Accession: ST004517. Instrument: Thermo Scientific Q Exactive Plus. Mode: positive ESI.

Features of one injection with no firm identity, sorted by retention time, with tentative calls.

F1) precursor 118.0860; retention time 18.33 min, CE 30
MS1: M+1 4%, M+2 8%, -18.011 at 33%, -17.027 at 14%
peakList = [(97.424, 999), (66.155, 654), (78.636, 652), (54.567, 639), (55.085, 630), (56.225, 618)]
The ion is C5H12NO2+. A better scan would help confirm this. Some main peaks are unassigned, so the spectrum may be mixed.

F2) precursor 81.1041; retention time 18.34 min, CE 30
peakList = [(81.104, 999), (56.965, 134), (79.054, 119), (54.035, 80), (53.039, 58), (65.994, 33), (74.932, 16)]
Not annotated.

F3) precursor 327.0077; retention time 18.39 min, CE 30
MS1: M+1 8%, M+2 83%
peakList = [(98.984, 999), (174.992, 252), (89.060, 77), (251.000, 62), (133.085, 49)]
Tentative composition C9H19Cl3O4P+. Estimated probability 0.80.
Structure candidates for C9H18Cl3O4P [M+H]+, most likely first: Tris(2-chloropropyl) phosphate, CC(Cl)COP(=O)(OCC(C)Cl)OCC(C)Cl, p=0.19; Tris(1-chloro-2-propyl)phosphate, CC(CCl)OP(=O)(OC(C)CCl)OC(C)CCl, p=0.17; bis(1-chloropropan-2-yl) 2-chloropropyl phosphate, CC(Cl)COP(=O)(OC(C)CCl)OC(C)CCl, p=0.06; 1-chloropropan-2-yl bis(2-chloropropyl) phosphate, CC(Cl)COP(=O)(OCC(C)Cl)OC(C)CCl, p=0.04; Tris(3-chloropropyl) phosphate, O=P(OCCCCl)(OCCCCl)OCCCCl, p=0.04; not listed, p=0.50

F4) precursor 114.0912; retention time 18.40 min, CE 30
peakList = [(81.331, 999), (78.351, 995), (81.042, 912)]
Tentative composition C6H12NO+. Another ion of the same compound would help confirm this. Some main peaks are unassigned, so the spectrum may be mixed. The spectrum may be mixed.

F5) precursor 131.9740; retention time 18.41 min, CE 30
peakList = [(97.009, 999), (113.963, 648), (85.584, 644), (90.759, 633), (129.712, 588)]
Likely inorganic or metal-containing ion. A better scan would help confirm this. Estimated probability 0.78. The spectrum may be mixed.

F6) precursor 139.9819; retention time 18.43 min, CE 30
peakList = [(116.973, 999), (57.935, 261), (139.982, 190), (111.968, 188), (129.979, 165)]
Likely inorganic or metal-containing ion. Estimated probability 0.80. The spectrum may be mixed.

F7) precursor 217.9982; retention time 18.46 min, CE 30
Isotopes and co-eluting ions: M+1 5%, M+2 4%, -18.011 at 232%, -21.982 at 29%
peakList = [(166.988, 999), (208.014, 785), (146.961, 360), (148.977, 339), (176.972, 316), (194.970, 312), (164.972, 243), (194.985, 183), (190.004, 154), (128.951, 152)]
Likely inorganic or metal-containing ion. Estimated probability 0.80.

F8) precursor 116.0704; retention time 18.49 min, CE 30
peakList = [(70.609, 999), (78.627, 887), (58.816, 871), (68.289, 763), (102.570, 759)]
Tentative composition C5H10NO2+. A better scan would help confirm this. Some main peaks are unassigned, so the spectrum may be mixed. The spectrum may be mixed.
